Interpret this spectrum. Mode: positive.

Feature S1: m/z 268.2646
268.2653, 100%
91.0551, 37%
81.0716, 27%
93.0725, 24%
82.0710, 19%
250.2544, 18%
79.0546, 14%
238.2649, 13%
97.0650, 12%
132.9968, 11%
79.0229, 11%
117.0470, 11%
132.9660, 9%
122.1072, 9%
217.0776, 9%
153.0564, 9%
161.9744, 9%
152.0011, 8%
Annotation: Best ion formula, uncertain: C17H34NO+. RT 196 s.

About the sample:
Organism or sample type: Mus musculus
Mass spectrometer: maXis
Material: footpad tissue
Title: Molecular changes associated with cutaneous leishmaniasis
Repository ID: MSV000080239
